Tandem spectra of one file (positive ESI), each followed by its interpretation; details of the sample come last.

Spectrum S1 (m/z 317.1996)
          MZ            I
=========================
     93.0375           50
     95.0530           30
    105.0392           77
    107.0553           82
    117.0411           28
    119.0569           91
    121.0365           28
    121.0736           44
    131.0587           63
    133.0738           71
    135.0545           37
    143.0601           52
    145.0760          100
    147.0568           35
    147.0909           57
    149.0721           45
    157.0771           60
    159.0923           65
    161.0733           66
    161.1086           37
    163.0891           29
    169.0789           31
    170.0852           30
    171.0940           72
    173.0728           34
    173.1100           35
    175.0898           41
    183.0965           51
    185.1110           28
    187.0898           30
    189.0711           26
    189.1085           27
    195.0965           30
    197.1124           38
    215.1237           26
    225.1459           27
No annotation. Retention time: 1.6 min.

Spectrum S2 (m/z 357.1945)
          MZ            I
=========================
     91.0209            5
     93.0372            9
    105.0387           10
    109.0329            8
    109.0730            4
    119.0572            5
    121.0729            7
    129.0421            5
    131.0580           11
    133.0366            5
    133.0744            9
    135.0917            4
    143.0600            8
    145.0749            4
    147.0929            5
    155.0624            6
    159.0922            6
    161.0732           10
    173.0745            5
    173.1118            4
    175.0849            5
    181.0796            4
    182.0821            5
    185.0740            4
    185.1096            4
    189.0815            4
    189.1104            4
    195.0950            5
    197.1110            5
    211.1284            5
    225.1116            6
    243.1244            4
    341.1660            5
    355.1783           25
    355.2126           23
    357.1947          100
By mass alone: 135.0917 C8H11N2+. Retention time: 1.6 min.

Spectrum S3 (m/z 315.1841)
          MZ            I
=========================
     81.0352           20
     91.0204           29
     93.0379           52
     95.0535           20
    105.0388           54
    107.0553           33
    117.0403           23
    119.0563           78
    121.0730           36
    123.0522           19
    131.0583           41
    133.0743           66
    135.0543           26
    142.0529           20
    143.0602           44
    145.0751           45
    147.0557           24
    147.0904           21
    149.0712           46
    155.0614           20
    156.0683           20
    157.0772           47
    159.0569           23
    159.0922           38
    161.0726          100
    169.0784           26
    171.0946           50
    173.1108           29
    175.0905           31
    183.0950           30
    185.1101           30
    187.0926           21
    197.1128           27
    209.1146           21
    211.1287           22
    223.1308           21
Unassigned. Retention time: 1.8 min.

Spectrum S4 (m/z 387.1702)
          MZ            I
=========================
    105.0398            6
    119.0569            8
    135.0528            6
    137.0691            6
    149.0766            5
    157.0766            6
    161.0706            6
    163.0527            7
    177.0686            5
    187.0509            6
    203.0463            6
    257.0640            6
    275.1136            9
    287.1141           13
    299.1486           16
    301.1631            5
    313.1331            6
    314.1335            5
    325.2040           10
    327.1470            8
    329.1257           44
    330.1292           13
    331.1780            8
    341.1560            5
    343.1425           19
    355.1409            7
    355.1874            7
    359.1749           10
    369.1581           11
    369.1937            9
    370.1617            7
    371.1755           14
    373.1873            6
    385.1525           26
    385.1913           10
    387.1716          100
Tentative composition C24H23N2O3+. A better scan would help confirm this. Retention time: 1.8 min.

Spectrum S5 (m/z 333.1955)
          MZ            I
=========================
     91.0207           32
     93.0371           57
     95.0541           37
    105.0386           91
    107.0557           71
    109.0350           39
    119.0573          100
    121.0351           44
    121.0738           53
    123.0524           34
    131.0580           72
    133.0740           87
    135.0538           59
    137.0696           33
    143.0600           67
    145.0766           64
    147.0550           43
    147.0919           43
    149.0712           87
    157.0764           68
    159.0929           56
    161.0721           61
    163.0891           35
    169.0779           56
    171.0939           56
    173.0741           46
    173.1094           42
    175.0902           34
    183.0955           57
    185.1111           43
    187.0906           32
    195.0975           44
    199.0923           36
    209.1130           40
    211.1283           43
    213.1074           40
Unknown. Retention time: 1.9 min.

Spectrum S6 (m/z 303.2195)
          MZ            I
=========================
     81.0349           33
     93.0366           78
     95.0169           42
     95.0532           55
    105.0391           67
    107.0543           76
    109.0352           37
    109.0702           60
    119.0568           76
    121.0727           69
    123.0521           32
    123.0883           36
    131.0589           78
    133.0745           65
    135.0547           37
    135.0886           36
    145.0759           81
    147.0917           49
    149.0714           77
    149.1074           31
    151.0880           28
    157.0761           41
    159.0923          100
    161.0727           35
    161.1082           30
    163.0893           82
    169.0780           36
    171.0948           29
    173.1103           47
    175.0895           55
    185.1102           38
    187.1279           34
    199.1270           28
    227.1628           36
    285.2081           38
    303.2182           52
Losses from the precursor: H2O to 285.2081. By mass alone: 149.1074 C9H13N2+. Retention time: 1.9 min.

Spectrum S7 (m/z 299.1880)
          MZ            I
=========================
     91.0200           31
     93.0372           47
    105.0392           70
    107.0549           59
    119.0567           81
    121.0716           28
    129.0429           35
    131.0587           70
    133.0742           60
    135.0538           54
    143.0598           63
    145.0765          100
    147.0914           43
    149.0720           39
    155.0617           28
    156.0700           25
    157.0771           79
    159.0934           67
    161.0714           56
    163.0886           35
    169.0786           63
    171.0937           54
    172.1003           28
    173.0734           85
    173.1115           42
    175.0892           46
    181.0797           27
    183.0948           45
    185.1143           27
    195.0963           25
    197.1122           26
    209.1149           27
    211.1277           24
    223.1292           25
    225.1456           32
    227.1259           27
No confident match or formula. Retention time: 2.0 min.

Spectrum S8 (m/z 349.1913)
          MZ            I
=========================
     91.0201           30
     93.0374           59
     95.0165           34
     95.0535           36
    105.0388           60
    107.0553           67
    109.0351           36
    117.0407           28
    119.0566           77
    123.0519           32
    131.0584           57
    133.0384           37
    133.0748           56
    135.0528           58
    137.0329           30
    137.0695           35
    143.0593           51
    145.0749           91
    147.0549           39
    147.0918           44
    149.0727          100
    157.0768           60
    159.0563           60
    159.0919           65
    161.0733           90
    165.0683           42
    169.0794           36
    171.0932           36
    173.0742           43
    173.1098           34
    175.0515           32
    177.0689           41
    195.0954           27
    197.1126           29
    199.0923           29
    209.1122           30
No annotation. Retention time: 2.1 min.

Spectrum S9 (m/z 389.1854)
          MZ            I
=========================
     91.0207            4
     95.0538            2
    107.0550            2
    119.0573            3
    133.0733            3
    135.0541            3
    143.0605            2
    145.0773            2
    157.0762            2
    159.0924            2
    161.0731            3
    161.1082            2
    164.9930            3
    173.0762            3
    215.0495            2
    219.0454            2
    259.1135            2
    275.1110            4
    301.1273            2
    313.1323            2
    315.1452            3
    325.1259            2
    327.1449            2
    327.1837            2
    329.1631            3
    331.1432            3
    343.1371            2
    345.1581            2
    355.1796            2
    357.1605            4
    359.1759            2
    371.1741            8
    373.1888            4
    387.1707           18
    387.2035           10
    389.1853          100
Losses from the precursor: H2O to 371.1741, C2H4O2 to 329.1631. Retention time: 2.1 min.

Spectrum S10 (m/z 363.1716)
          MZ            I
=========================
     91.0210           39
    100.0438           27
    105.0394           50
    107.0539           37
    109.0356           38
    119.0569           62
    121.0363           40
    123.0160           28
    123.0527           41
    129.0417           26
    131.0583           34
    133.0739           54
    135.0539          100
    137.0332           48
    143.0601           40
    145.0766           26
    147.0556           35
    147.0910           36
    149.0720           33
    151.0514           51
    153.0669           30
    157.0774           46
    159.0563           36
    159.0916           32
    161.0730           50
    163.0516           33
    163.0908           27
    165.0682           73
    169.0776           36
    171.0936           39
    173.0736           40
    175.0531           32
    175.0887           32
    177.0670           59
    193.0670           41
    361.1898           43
Not annotated. Retention time: 2.1 min.

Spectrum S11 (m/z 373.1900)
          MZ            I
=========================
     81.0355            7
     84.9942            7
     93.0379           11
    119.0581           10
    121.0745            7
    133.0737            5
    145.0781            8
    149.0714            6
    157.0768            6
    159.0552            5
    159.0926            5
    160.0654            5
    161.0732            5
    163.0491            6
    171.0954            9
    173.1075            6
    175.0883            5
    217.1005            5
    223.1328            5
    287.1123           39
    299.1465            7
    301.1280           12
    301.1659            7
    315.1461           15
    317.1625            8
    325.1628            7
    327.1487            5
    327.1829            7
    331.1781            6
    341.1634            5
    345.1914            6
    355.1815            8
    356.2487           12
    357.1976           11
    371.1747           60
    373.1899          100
Losses from the precursor: CH2O2 to 327.1829. Retention time: 2.1 min.

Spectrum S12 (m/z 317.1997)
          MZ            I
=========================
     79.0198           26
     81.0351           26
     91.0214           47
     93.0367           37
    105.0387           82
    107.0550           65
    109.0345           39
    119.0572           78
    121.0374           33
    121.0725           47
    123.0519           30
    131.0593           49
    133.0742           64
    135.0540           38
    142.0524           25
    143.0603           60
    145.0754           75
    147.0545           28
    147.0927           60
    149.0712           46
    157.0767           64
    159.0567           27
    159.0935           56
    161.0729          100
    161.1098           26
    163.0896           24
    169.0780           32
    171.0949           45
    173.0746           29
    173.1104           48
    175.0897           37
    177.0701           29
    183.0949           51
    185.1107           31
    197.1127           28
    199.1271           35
No annotation. Retention time: 2.2 min.

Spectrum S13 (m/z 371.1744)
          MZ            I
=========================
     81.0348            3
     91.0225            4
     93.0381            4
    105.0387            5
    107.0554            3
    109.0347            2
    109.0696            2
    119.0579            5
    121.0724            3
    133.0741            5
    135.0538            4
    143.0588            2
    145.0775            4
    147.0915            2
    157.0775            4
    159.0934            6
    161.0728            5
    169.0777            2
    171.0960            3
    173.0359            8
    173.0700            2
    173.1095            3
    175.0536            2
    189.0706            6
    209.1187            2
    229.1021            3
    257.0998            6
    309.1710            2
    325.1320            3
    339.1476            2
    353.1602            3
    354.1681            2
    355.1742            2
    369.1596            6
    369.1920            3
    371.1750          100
Losses from the precursor: CH4O to 339.1476, C2H6O to 325.1320. Retention time: 2.4 min.

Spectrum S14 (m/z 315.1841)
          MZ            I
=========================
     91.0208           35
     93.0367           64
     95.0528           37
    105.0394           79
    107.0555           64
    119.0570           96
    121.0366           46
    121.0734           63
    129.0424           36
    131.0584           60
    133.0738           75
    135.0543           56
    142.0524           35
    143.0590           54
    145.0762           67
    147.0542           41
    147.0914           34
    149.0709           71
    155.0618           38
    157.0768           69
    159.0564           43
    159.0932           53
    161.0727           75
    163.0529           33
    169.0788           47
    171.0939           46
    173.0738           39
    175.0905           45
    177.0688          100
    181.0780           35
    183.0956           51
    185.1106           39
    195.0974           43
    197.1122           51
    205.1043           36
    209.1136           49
Unassigned. Retention time: 2.4 min.

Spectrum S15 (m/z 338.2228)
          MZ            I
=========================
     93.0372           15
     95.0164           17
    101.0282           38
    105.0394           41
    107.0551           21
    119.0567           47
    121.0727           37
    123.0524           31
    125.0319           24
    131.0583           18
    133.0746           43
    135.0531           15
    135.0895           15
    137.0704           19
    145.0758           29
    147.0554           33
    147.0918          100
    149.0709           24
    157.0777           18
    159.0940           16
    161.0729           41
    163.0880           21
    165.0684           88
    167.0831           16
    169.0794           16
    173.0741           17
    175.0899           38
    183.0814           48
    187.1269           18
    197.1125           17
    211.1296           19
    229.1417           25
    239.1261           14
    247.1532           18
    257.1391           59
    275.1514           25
No annotation. Retention time: 2.5 min.

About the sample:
Organism: Sarcophyton glaucum
MS platform: maXis
This injection: genotype: clade D; method: C18 reverse phase, ESI positive, maXis; latitude and longitude as deposited: 7.27 N, 134.53 E; material: soft coral tissue, dried; extract: dichloromethane-methanol (1:1)
Data set: Sarcophyton coral samples from Palau
Keywords: coral
MassIVE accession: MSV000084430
